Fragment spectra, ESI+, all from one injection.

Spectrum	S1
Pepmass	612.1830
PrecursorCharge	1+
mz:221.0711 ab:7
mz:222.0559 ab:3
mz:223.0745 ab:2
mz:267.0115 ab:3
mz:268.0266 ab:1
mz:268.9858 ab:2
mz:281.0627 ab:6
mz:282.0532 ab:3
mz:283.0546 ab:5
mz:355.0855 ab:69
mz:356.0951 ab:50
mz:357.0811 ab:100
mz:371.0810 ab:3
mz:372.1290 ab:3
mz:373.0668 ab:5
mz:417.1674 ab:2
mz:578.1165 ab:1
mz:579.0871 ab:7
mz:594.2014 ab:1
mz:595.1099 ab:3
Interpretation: Formula candidates: C29H30N3O12+ (score 0.08, explains 85%). Retention time: 20.8 min.

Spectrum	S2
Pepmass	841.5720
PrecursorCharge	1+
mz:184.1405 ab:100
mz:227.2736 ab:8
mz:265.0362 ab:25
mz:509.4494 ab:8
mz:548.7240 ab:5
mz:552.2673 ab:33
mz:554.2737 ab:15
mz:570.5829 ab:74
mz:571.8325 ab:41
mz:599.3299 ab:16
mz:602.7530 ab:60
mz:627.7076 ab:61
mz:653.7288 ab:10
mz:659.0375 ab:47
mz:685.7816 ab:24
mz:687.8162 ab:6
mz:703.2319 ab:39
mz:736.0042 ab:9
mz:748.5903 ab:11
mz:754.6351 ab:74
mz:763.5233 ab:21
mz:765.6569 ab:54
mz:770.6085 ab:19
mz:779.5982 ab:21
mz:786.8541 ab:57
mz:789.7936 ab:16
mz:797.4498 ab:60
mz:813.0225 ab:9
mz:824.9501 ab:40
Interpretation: Best ion formula, uncertain: C45H82N2O10P+. Some main peaks are unassigned, so the spectrum may be mixed. Retention time: 16.3 min.

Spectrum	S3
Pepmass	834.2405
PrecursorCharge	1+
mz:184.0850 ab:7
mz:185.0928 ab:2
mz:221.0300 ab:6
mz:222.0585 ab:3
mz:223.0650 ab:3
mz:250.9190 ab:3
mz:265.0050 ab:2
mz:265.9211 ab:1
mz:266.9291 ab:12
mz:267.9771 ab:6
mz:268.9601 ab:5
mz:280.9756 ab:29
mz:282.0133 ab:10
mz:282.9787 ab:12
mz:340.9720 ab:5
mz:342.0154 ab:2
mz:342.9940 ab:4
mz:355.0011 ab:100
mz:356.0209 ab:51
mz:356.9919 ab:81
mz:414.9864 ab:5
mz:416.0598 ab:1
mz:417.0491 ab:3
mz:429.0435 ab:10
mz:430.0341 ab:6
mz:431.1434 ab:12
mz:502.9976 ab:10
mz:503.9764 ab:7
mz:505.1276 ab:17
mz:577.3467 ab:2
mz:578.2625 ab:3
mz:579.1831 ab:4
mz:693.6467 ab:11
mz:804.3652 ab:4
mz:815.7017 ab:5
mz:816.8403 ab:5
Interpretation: Reads as siloxane background ion. This scan alone may not settle the call. Retention time: 24.2 min.

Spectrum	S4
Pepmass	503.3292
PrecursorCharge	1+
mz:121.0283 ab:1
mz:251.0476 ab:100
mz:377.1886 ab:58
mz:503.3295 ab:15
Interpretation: Likely formula C30H47O4P ([M+H]+, ion C30H48O4P+). Retention time: 9.1 min.
Ranked candidates for C30H47O4P [M+H]+: bis(4-nonylphenyl) hydrogen phosphate, CCCCCCCCCc1ccc(OP(=O)(O)Oc2ccc(CCCCCCCCC)cc2)cc1: 0.42 | bis[4-(6-methyloctan-3-yl)phenyl] hydrogen phosphate, CCC(C)CCC(CC)c1ccc(OP(=O)(O)Oc2ccc(C(CC)CCC(C)CC)cc2)cc1: 0.16 | dinonyl (2-phenylphenyl) phosphate, CCCCCCCCCOP(=O)(OCCCCCCCCC)Oc1ccccc1-c1ccccc1: 0.11 | octadecyl diphenyl phosphate, CCCCCCCCCCCCCCCCCCOP(=O)(Oc1ccccc1)Oc1ccccc1: 0.04 | other: 0.27
Annotated peaks: 251.0476: C12H12O4P+ | 377.1886: C21H30O4P+ loss of C9H18 | 503.3295: C30H48O4P+ precursor

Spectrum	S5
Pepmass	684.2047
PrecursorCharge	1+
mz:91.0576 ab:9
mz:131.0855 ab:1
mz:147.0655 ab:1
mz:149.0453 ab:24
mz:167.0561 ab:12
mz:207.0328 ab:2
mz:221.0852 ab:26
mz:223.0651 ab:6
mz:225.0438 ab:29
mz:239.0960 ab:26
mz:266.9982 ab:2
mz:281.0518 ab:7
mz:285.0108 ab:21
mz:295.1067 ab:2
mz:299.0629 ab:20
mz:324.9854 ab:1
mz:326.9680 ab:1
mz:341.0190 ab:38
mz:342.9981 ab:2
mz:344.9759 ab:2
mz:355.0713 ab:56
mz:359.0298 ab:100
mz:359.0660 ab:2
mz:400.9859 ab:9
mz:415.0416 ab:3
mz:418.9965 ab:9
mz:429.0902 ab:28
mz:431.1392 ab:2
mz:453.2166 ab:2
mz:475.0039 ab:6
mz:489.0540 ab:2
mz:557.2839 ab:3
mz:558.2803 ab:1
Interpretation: Reads as siloxane background ion. Retention time: 22.8 min.

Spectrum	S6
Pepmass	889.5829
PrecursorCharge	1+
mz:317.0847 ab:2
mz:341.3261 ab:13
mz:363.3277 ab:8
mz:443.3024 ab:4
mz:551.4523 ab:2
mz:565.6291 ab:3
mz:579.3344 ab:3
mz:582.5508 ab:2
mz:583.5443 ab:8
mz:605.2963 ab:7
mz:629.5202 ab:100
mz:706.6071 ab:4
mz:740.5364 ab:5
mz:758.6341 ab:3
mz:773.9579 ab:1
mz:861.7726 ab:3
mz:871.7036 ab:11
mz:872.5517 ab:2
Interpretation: Best ion formula, uncertain: C47H86O13P+. This scan alone may not settle the call. Retention time: 19.0 min.

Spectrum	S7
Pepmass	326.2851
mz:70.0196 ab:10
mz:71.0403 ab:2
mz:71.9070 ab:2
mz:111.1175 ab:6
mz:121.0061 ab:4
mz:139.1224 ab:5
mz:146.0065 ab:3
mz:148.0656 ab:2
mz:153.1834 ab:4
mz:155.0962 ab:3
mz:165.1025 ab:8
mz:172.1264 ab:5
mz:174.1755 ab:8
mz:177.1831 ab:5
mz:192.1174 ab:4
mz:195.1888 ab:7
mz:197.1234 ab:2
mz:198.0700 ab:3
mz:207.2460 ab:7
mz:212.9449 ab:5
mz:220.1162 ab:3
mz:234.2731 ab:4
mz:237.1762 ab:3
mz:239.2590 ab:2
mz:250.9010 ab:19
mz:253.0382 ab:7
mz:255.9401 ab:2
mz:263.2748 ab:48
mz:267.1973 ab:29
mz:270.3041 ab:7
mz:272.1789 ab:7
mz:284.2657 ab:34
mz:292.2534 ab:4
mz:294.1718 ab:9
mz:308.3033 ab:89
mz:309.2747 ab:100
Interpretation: Fragments with one fitting formula: 111.1175 C8H15+. Retention time: 15.2 min.

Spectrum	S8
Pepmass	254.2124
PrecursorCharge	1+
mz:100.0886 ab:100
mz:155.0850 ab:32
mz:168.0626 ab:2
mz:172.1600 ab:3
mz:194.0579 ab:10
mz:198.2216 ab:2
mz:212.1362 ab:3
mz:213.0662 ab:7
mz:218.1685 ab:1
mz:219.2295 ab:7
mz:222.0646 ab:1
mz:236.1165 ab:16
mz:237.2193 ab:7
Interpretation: Best ion formula, uncertain: C15H28NO2+. Retention time: 4.6 min.

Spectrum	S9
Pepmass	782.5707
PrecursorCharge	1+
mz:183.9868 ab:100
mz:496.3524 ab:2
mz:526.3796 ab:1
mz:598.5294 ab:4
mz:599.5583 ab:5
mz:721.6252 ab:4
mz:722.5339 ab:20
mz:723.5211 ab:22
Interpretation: Best ion formula, uncertain: C44H81NO8P+. This scan alone may not settle the call. Retention time: 19.5 min.

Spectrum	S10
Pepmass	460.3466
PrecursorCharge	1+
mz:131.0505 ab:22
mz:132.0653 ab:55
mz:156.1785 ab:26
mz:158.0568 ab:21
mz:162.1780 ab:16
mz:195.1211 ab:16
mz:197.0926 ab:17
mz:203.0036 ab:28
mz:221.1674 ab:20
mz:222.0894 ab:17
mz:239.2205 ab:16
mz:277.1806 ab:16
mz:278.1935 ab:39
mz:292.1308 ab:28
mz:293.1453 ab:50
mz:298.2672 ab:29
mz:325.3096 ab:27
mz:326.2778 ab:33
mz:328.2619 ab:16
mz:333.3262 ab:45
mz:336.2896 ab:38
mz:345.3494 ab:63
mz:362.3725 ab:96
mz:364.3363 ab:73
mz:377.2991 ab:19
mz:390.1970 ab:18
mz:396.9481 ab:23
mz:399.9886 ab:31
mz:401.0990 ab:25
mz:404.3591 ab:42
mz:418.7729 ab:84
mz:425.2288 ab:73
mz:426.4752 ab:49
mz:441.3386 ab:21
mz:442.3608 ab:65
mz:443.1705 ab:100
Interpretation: Best ion formula, uncertain: C25H50NO4S+. Some main peaks are unassigned, so the spectrum may be mixed. Retention time: 14.9 min.

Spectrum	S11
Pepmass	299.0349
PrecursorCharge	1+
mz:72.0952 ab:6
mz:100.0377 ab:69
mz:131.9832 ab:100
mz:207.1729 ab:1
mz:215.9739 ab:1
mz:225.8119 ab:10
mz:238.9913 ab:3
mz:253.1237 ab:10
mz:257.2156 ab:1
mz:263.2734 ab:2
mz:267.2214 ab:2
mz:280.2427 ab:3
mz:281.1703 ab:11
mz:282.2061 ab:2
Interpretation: Formula candidates: C11H9ClFN4O3+ (score 0.13, explains 51%). Retention time: 4.9 min.

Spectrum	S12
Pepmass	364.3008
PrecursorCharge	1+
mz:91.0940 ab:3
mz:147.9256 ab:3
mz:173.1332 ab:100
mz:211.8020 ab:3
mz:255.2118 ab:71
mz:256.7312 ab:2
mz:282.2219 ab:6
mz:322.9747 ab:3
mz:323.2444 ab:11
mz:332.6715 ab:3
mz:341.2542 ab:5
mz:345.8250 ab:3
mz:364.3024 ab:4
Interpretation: Best ion formula, uncertain: C26H38N+. Retention time: 9.2 min.
Annotated peaks: 173.1332: C13H17+ loss of C13H21N | 255.2118: C19H27+ loss of C7H11N | 282.2219: C20H28N+ loss of C6H10 | 364.3024: C26H38N+ precursor

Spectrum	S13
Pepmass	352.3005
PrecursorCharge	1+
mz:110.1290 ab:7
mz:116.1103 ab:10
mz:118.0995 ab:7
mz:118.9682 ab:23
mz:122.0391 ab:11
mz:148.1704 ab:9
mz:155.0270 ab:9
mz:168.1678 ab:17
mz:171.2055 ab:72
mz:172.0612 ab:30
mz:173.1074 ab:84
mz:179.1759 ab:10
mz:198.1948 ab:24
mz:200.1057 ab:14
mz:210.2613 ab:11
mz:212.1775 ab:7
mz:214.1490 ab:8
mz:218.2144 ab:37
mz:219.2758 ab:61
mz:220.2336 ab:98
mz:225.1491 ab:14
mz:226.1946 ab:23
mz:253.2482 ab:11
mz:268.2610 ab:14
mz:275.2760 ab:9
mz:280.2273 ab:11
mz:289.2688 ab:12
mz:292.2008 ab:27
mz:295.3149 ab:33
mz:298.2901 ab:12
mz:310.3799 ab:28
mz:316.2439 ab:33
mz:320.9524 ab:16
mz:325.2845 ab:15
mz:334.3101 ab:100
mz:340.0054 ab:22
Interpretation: No confident match or formula. Retention time: 15.8 min.

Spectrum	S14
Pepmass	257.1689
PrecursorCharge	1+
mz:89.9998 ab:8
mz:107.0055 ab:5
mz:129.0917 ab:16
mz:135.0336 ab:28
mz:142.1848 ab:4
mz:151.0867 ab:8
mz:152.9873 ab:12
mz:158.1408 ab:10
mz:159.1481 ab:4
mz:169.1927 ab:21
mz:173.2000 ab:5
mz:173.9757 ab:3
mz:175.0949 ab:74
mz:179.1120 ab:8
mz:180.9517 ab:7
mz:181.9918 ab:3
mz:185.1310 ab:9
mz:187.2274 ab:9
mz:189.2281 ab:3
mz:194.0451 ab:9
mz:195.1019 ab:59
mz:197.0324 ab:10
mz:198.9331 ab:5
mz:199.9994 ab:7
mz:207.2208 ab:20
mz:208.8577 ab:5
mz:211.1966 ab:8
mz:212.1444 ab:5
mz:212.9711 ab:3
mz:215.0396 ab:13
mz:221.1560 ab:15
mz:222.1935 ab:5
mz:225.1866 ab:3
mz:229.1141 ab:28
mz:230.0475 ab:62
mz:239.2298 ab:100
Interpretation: Fragments with one fitting formula: 158.1408 C6H16N5+. Retention time: 3.6 min.

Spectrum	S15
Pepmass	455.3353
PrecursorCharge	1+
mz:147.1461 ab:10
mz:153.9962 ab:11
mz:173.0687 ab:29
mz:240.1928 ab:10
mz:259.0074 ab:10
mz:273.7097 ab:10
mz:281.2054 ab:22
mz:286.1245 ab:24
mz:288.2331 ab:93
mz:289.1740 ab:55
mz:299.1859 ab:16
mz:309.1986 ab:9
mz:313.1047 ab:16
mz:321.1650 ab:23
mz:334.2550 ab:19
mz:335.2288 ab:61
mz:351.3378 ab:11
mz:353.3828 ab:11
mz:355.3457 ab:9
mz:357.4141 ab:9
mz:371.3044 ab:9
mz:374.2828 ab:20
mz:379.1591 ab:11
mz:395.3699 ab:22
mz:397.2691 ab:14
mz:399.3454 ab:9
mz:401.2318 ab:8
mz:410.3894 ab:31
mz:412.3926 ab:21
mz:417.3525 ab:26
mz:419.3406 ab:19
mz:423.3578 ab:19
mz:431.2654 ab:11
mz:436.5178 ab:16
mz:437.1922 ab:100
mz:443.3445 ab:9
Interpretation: Best ion formula, uncertain: C24H48NaO6+. Another ion of the same compound would help confirm this. Retention time: 10.1 min.

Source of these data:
Source: Homo sapiens
Mass spectrometer: LTQ Orbitrap Velos
Strain: HEK293T-ACE2
Material: cells
Treatment: mock infection
Study: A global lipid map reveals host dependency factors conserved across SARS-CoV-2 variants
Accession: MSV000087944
